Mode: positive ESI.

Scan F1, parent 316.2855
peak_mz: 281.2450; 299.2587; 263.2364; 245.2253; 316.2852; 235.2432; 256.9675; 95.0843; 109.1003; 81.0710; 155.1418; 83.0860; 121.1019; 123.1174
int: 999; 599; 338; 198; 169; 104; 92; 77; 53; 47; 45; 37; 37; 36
ion: -; C18H35O3+ loss of NH3; C18H31O+ loss of 2 H2O + NH3; C18H29+ loss of H9NO3; precursor; -; -; -; C8H13+; -; -; -; -; -
Assignment: The ion is C18H38NO3+. A better scan would help confirm this. Elutes at 73 s.

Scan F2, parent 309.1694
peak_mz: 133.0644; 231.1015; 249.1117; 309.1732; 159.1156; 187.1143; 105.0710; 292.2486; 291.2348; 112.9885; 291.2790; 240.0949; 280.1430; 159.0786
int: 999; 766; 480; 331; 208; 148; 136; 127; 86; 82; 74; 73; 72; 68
ion: C9H9O+; C14H15O3+ loss of C3H10O2; C14H17O4+ loss of C3H8O; -; -; -; -; -; -; -; -; -; -; -
Assignment: Ion formula probably C17H25O5+. A better scan would help confirm this. Elutes at 75 s.

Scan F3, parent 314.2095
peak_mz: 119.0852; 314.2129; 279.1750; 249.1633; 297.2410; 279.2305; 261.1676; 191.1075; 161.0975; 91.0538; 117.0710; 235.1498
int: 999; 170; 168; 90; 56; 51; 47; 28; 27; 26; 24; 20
ion: C9H11+; -; -; -; -; -; -; -; -; -; -; -
Assignment: Ion formula probably C18H29NNaO2+. Another ion of the same compound would help confirm this. Elutes at 78 s.

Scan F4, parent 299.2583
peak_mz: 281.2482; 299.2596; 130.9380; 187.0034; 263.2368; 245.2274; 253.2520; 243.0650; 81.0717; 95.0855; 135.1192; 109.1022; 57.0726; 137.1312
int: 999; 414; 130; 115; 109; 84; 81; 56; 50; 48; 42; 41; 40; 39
ion: C18H33O2+ loss of H2O; precursor; -; -; C18H31O+ loss of 2 H2O; C18H29+ loss of 3 H2O; C17H33O+ loss of CH2O2; -; -; C7H11+; -; -; -; -
Assignment: Ion C18H35O3+, likely [M+H]+ of C18H34O3; structure open. A better scan would help confirm this. Elutes at 63 s.
Ranked candidates for C18H34O3 [M+H]+: 12% 10-Oxooctadecanoic acid, CCCCCCCCC(=O)CCCCCCCCC(=O)O; 6% 12-Oxooctadecanoic acid, CCCCCCC(=O)CCCCCCCCCCC(=O)O; 3% 4-Oxooctadecanoic acid, CCCCCCCCCCCCCCC(=O)CCC(=O)O; 79% other

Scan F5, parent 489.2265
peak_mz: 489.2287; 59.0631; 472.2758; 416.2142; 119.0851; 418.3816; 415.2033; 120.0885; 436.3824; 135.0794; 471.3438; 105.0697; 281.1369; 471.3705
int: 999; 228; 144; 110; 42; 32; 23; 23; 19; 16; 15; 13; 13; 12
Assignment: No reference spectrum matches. No formula scored well. Low-mass fragments fit 119.0851 C9H11+, 105.0697 C8H9+. Elutes at 83 s.

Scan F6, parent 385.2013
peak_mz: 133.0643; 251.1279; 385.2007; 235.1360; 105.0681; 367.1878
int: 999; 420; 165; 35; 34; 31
ion: C9H9O+; C14H19O4+; precursor; -; -; -
Assignment: Ion C23H29O5+, likely [M+H]+ of C23H28O5; structure open. Elutes at 58 s.

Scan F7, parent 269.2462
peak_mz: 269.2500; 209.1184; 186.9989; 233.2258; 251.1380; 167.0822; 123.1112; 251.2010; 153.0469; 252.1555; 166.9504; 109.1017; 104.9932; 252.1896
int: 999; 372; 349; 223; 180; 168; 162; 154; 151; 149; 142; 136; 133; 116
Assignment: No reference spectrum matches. No formula scored well. Low-mass fragments fit 109.1017 C8H13+. Elutes at 68 s.

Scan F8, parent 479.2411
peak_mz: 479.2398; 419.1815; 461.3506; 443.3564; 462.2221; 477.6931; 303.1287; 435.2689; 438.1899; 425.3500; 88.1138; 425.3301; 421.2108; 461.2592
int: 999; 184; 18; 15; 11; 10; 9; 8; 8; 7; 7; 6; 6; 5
ion: precursor; C24H28NaO5+ loss of C3H8O; -; -; -; -; -; -; -; -; -; -; -; -
Assignment: Ion formula probably C27H36NaO6+. A better scan would help confirm this. Elutes at 64 s.

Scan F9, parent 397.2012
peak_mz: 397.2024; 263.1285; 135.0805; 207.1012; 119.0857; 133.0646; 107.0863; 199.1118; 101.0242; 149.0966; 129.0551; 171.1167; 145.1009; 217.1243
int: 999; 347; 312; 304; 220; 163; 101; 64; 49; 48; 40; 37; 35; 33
ion: precursor; C15H19O4+; C9H11O+; C12H15O3+; C9H11+; C9H9O+; C8H11+; C14H15O+; C4H5O3+; C10H13O+; C6H9O3+; C13H15+; C11H13+; -
Assignment: Ion formula probably C24H29O5+. Elutes at 71 s.
Ranked candidates for C24H30O6 [M+H-H2O]+: 10% Dimethyldibenzylidene sorbitol, Cc1ccc(C2OC3COC(c4ccc(C)c(C)c4)OC3C(C(O)CO)O2)cc1C; 3% Cc1cc(C)cc(C2OC3COC(c4cc(C)cc(C)c4)OC3C(C(O)CO)O2)c1; 87% other

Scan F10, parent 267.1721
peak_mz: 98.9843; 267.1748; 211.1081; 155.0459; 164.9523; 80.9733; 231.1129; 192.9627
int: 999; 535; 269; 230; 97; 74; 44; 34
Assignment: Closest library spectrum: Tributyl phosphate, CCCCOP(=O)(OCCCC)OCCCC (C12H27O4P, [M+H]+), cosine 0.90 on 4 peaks; too weak to name it. Formula candidates: C12H28O4P+ (63% of fragment height). Top candidate: [M+H]+ of C12H27O4P. If C12H28O4P+: assigned ions: 211.1081 C8H20O4P+, 155.0459 C4H12O4P+, 98.9843 H4O4P+, 80.9733 H2O3P+. Losses from the precursor: C4H8 to 211.1081. Elutes at 68 s.

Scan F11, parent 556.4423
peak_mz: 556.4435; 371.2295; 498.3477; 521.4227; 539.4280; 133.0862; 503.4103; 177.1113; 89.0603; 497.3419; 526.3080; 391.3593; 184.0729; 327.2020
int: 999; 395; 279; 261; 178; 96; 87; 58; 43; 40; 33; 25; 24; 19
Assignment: The ion is C28H62NO9+. A better scan would help confirm this. Elutes at 94 s.

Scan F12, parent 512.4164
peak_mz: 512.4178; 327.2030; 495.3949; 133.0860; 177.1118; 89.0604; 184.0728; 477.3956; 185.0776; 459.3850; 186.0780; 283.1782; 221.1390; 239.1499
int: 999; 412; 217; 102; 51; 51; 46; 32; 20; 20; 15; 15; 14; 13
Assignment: Ion formula probably C26H58NO8+. A better scan would help confirm this. Elutes at 106 s.

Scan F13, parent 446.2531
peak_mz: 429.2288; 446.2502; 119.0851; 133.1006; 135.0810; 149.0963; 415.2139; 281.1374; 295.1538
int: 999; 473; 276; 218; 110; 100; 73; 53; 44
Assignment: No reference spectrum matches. Formula candidates: C25H36NO6+ (88% of fragment height). Low-mass fragments fit 149.0963 C10H13O+, 135.0810 C9H11O+, 133.1006 C10H13+, 119.0851 C9H11+. Elutes at 48 s.

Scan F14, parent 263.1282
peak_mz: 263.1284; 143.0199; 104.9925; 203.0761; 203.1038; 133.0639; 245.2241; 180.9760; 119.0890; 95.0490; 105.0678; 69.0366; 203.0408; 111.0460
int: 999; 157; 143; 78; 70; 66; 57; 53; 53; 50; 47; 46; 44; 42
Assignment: Ion formula probably C15H19O4+. Elutes at 70 s.

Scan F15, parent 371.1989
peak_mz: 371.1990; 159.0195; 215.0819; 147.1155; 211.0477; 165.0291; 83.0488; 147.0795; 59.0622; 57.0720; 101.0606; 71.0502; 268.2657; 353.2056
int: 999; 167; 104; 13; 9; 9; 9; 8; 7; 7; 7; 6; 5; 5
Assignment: Likely metal adduct ion. Elutes at 73 s.

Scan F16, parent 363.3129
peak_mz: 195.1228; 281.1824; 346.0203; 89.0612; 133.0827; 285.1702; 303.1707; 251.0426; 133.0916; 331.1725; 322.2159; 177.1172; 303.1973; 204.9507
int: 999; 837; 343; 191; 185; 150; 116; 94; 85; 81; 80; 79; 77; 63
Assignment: The ion is C20H43O5+. A better scan would help confirm this. Elutes at 108 s.

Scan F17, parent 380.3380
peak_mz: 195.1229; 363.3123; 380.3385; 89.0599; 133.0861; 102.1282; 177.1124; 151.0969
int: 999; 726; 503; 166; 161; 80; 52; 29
ion: C8H19O5+; -; precursor; -; -; -; -; -
Assignment: [M+NH4]+ of C20H42O5; probably 3,6,9,12-Tetraoxatetracosan-1-ol, CCCCCCCCCCCCOCCOCCOCCOCCO or a near isomer. Elutes at 108 s.
Ranked candidates for C20H42O5 [M+NH4]+: 79% 3,6,9,12-Tetraoxatetracosan-1-ol, CCCCCCCCCCCCOCCOCCOCCOCCO; 4% 2-[2-[2-[2-(3-methylundecoxy)ethoxy]ethoxy]ethoxy]ethanol, CCCCCCCCC(C)CCOCCOCCOCCOCCO; 17% other

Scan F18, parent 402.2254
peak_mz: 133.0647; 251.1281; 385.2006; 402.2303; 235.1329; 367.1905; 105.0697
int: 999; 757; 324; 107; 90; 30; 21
ion: C9H9O+; C14H19O4+; C23H29O5+ loss of NH3; precursor; C14H19O3+; -; -
Assignment: Ion formula probably C23H32NO5+. Elutes at 60 s.

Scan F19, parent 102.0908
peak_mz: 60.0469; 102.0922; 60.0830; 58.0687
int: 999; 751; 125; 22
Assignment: Ion formula probably C5H12NO+. Elutes at 70 s.

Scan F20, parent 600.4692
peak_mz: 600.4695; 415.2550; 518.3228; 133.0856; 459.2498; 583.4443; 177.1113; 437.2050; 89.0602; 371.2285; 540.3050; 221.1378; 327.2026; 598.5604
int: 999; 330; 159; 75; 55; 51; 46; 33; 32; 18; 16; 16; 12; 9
ion: precursor; C18H39O10+; -; C6H13O3+; -; -; C8H17O4+; -; C4H9O2+; C16H35O9+; -; C10H21O5+; -; -
Assignment: Tentatively Polidocanol, CCCCCCCCCCCCOCCOCCOCCOCCOCCOCCOCCOCCOCCO or a related isomer (C30H62O10, [M+NH4]+). Likely class: Organooxygen compounds. Elutes at 92 s.
Ranked candidates for C30H62O10 [M+NH4]+: 66% Polidocanol, CCCCCCCCCCCCOCCOCCOCCOCCOCCOCCOCCOCCOCCO; 3% CCCCCCCCCCC(C)OCCOCCOCCOCCOCCOCCOCCOCCOCCO (in silico); 31% other

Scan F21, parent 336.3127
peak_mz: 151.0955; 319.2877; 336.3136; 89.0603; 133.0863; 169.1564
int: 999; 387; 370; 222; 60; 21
ion: C6H15O4+; -; precursor; -; -; -
Assignment: [M+NH4]+ of C18H38O4; probably Triethylene Glycol Monododecyl Ether, CCCCCCCCCCCCOCCOCCOCCO or a near isomer. Likely class: Organooxygen compounds. Elutes at 110 s.
Ranked candidates for C18H38O4 [M+NH4]+: 80% Triethylene Glycol Monododecyl Ether, CCCCCCCCCCCCOCCOCCOCCO; 3% 2-[2-[2-(10-methylundecoxy)ethoxy]ethoxy]ethanol, CC(C)CCCCCCCCCOCCOCCOCCO; 17% other

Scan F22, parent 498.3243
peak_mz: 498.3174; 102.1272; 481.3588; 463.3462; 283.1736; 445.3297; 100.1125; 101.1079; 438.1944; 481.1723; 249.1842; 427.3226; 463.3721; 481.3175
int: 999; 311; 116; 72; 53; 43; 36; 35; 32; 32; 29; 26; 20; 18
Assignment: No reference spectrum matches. No formula scored well. Low-mass fragments fit 102.1272 C6H16N+, 101.1079 C5H13N2+, 100.1125 C6H14N+. Elutes at 57 s.

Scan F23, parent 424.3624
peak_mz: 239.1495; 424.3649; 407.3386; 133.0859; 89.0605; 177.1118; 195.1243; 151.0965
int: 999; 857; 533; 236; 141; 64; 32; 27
ion: C10H23O6+; precursor; -; -; -; -; -; -
Assignment: [M+NH4]+ of C22H46O6; probably Laureth-5, CCCCCCCCCCCCOCCOCCOCCOCCOCCO or a near isomer. Likely class: Organooxygen compounds. Elutes at 108 s.
Ranked candidates for C22H46O6 [M+NH4]+: 78% Laureth-5, CCCCCCCCCCCCOCCOCCOCCOCCOCCO; 4% CCCCCCCCCCC(C)OCCOCCOCCOCCOCCO; 18% other

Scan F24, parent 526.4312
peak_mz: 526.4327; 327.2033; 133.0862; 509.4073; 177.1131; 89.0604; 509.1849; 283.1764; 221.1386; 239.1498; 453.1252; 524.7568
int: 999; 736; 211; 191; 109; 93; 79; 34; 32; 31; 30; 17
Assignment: Ion formula probably C27H60NO8+. A better scan would help confirm this. Elutes at 121 s.

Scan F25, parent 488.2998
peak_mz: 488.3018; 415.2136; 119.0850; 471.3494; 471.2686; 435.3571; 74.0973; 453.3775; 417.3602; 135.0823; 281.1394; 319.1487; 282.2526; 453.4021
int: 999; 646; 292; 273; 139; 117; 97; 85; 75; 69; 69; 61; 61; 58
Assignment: Ion formula probably C28H42NO6+. A better scan would help confirm this. Elutes at 69 s.

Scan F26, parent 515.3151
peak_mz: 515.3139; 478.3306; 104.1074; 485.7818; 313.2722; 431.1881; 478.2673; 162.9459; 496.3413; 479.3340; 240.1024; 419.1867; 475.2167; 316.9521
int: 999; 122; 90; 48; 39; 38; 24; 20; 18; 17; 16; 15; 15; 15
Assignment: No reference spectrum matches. No formula scored well. Low-mass fragments fit 104.1074 C5H14NO+. Elutes at 96 s.

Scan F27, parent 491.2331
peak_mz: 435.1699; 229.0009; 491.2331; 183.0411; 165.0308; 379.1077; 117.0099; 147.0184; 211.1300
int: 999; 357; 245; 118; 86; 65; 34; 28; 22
ion: C19H33O7P2+ loss of C4H8; -; precursor; -; C5H10O4P+; C15H25O7P2+; -; -; -
Assignment: Ion formula probably C23H41O7P2+. Elutes at 113 s.

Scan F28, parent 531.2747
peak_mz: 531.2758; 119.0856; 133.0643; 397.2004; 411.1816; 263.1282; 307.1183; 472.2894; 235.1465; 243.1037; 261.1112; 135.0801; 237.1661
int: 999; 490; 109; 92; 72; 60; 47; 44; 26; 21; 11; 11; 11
ion: precursor; C9H11+; C9H9O+; C24H29O5+; C24H27O6+; C15H19O4+; C16H19O6+; -; -; -; -; -; -
Assignment: Ion formula probably C33H39O6+. Another ion of the same compound would help confirm this. Elutes at 124 s.

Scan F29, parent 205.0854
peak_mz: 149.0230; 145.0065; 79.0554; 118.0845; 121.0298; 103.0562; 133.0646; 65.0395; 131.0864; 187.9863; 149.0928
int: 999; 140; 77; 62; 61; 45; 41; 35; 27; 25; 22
ion: C8H5O3+ loss of C4H8; -; -; -; -; -; C9H9O+ loss of C3H4O2; -; -; -; -
Assignment: The ion is C12H13O3+. Likely class: Benzene and substituted derivatives. A better scan would help confirm this. Elutes at 75 s.
Ranked candidates for C12H14O4 [M+H-H2O]+: 27% Monobutyl phthalate, CCCCOC(=O)c1ccccc1C(=O)O; 73% other

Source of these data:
Run details: run type: pooled QC
Study: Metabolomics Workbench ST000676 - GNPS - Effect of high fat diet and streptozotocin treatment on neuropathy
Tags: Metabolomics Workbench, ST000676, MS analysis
